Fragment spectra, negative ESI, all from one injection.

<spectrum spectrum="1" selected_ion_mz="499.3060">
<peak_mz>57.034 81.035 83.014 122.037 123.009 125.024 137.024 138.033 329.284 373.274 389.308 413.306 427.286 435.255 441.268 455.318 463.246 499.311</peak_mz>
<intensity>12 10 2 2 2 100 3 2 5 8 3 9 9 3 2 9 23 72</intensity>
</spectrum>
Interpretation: Tentative formulas, best first: C30H43O6- 0.79. If C30H43O6-: assigned ions: 455.318 C29H43O4-, 427.286 C27H39O4-, 413.306 C27H41O3-, 373.274 C24H37O3-, 329.284 C23H37O-, 125.024 C6H5O3-, 81.035 C5H5O-, 57.034 C3H5O-. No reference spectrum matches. Collision energy 27.5.

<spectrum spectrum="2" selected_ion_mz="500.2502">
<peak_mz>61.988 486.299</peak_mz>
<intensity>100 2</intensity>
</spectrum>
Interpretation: Tentative formulas, best first: C24H38NO10- 0.70. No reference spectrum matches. Collision energy 27.5.

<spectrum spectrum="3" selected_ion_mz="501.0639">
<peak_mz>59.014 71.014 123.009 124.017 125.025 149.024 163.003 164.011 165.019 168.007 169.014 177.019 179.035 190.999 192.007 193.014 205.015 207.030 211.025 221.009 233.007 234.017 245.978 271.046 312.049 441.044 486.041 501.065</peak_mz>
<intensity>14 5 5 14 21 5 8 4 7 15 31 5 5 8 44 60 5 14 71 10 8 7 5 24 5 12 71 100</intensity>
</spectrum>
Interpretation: Neutral losses: C2H4O2 to 441.044. Fragments with one fitting formula: 125.025 C6H5O3-, 71.014 C3H3O2-, 59.014 C2H3O2-. Tentative formulas, best first: C18H17N2O15- 0.41; C16H22O16P- 0.22; C19H21N2O10S2- 0.15. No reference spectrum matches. Collision energy 27.5.

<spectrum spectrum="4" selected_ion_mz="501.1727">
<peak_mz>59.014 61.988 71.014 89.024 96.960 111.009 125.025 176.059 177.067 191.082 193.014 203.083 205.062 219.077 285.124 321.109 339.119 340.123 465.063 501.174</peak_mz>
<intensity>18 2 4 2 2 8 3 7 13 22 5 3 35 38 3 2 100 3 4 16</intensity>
<ion>"C2H3O2-" "" "C3H3O2-" "" "" "C5H3O3-" "" "" "C9H9N2O2-" "C10H11N2O2-" "C9H5O5-" "" "C10H9N2O3-" "C11H11N2O3-" "" "" "C15H19N2O7- (C6H10O5 lost)" "" "" "precursor"</ion>
</spectrum>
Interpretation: Ion formula probably C21H29N2O12-. Confidence 0.51. Collision energy 27.5.

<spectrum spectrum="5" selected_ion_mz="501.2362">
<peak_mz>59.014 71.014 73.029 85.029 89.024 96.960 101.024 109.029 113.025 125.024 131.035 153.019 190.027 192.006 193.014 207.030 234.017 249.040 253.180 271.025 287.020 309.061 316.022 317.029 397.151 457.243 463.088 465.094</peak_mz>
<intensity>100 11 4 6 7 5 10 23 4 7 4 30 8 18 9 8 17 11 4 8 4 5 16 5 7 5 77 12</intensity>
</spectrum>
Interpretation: Fragments with one fitting formula: 125.024 C6H5O3-, 109.029 C6H5O2-, 101.024 C4H5O3-, 89.024 C3H5O3-, 85.029 C4H5O2-, 71.014 C3H3O2-, 59.014 C2H3O2-. Formula: undetermined. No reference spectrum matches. Collision energy 27.5.

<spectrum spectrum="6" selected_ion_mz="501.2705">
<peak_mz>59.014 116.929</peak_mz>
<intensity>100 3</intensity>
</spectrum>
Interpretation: Fragments with one fitting formula: 59.014 C2H3O2-. Tentative formulas, best first: C25H41O10- 0.86. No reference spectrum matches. Collision energy 27.5.

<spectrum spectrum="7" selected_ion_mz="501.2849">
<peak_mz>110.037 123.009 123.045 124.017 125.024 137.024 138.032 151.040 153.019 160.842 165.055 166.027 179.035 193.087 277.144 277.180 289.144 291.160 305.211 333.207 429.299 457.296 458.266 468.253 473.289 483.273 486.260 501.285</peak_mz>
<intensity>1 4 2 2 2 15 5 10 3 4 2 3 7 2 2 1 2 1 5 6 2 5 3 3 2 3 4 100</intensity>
<ion>"" "" "C7H7O2-" "C6H4O3-•" "C6H5O3-" "C7H5O3-" "C7H6O3-•" "C8H7O3-" "C7H5O4-" "" "C9H9O3-" "C8H6O4-•" "C9H7O4-" "C11H13O3-" "C16H21O4-" "" "C17H21O4-" "C17H23O4-" "" "C20H29O4- (C9H12O3 lost)" "" "C28H41O5- (CO2 lost)" "C27H38O6-•" "C28H36O6-•" "" "" "" "precursor"</ion>
</spectrum>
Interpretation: Ion formula probably C29H41O7-. Confidence 0.84. Collision energy 27.5.

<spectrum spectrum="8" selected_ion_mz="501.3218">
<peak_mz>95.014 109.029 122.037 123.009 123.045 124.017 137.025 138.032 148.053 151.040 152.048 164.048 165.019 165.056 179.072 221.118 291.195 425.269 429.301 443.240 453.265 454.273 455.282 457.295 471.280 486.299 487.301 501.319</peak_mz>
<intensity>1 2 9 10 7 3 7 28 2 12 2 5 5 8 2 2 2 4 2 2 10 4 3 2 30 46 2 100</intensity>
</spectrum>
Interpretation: Fragments with one fitting formula: 165.019 C8H5O4-, 123.045 C7H7O2-. Formula: undetermined. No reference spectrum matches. Collision energy 27.5.

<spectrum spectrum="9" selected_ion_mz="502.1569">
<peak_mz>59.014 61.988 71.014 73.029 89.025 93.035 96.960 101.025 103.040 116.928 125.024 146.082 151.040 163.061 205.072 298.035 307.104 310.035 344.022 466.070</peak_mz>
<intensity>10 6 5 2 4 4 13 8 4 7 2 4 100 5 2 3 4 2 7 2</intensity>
<ion>"C2H3O2-" "" "C3H3O2-" "" "" "" "" "C4H5O3-" "C4H7O3-" "" "" "" "C8H7O3-" "C6H11O5-" "" "" "" "" "" ""</ion>
</spectrum>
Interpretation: Ion C21H28NO13-, likely [M-H]- of C21H29NO13; structure open. Confidence 0.79. Collision energy 27.5.

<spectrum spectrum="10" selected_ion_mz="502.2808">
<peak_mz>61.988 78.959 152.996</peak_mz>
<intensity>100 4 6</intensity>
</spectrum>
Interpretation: Ion formula probably C28H40NO7-. Confidence 0.51. Collision energy 27.5.

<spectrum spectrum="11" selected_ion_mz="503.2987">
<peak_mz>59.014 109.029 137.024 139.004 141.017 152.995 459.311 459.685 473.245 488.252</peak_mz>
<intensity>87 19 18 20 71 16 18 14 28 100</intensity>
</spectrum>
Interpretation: Fragments with one fitting formula: 109.029 C6H5O2-, 59.014 C2H3O2-. Formula: undetermined. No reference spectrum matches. Collision energy 27.5.

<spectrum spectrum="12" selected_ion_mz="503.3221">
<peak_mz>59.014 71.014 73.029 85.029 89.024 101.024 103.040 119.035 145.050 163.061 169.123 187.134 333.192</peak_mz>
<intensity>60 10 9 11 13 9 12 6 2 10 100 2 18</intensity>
<ion>"C2H3O2-" "C3H3O2-" "C3H5O2-" "C4H5O2-" "C3H5O3-" "C4H5O3-" "C4H7O3-" "C4H7O4-" "" "C6H11O5-" "C10H17O2-" "" "C16H29O7- (C10H18O2 lost)"</ion>
</spectrum>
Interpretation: Ion C26H47O9-, likely [M-H]- of C26H48O9; structure open. Confidence 0.84. Collision energy 27.5.
Structure candidates for C26H48O9 [M-H]-, most likely first: Rha-C10-C10, CCCCCCCC(CC(=O)O)OC(=O)CC(CCCCCCC)OC1OC(C)C(O)C(O)C1O 23%; other 77%

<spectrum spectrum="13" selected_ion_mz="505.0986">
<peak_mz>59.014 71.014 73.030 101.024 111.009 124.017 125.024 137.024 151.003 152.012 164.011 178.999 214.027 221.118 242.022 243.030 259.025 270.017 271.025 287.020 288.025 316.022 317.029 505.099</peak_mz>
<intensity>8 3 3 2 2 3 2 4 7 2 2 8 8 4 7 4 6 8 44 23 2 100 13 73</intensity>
<ion>"C2H3O2-" "" "" "" "" "" "" "" "" "" "" "" "" "" "" "" "C13H7O6-" "" "" "" "" "C15H8O8-•" "" "precursor"</ion>
</spectrum>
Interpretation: [M-H]- of C23H22O13; a weak lead is CC(=O)OC1C(O)C(C)OC(Oc2c(-c3cc(O)c(O)c(O)c3)oc3cc(O)cc(O)c3c2=O)C1O or something close to it. Class: Flavonoids. Confidence 0.52. Collision energy 27.5.

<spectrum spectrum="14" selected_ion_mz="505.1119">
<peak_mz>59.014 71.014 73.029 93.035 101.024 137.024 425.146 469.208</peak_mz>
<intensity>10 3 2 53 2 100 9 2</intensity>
<ion>"C2H3O2-" "" "" "C6H5O-" "" "C7H5O3-" "C20H25O10- (CHClO2 lost)" ""</ion>
</spectrum>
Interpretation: Ion formula probably C21H26ClO12-. Confidence 0.81. Collision energy 27.5.

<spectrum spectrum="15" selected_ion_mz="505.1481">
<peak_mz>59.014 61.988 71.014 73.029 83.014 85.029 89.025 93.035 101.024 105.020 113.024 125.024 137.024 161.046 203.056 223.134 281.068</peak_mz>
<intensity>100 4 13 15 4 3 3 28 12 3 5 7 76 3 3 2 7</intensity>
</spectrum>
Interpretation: Tentative formulas, best first: C21H30O12P- 0.71. Top candidate: [M-H]- of C21H31O12P. If C21H30O12P-: main product ions: 281.068 C13H13O7-, 137.024 C7H5O3-, 125.024 C6H5O3-, 113.024 C5H5O3-, 101.024 C4H5O3-, 93.035 C6H5O-, 73.029 C3H5O2-, 71.014 C3H3O2-, 59.014 C2H3O2-. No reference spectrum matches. Collision energy 27.5.

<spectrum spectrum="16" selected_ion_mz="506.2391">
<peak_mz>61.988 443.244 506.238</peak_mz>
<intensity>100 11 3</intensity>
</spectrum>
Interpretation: Ion formula probably C26H36NO9-. Confidence 0.85. Collision energy 27.5.

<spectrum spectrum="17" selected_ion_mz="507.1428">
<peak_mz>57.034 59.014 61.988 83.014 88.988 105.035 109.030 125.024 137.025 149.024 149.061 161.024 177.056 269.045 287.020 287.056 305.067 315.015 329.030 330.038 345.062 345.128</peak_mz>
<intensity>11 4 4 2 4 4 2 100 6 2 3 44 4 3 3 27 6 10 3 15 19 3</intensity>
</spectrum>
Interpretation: Fragments with one fitting formula: 125.024 C6H5O3-, 57.034 C3H5O-. Formula: undetermined. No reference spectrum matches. Collision energy 27.5.

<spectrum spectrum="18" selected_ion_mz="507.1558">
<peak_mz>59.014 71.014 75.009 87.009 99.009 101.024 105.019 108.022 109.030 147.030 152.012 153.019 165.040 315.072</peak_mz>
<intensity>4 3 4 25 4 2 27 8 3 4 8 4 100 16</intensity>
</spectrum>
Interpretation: Tentative formulas, best first: C21H33O10P2- 0.51; C22H27N4O8S- 0.30. Top candidate: [M-H]- of C21H34O10P2. If C21H33O10P2-: peaks explained: 165.040 C5H9O6-, 105.019 C3H5O4-, 87.009 C3H3O3-, 59.014 C2H3O2-. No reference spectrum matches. Collision energy 27.5.

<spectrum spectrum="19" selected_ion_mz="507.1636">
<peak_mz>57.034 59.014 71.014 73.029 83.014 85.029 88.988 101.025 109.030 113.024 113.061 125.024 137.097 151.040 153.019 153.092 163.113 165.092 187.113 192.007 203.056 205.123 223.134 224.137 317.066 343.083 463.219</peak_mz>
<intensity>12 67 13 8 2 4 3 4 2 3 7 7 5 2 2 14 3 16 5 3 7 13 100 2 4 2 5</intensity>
<ion>"C3H5O-" "C2H3O2-" "C3H3O2-" "C3H5O2-" "" "" "" "" "" "" "C6H9O2-" "C6H5O3-" "C9H13O-" "" "" "C9H13O2-" "" "C10H13O2-" "C13H15O-" "" "C8H11O6-" "C13H17O2-" "C13H19O3-" "" "" "" ""</ion>
</spectrum>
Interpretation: Ion formula probably C22H32ClO11-. Confidence 0.60. Collision energy 27.5.

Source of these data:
Source given for the study: Ardisia japonica
Instrument: Q Exactive
Dataset: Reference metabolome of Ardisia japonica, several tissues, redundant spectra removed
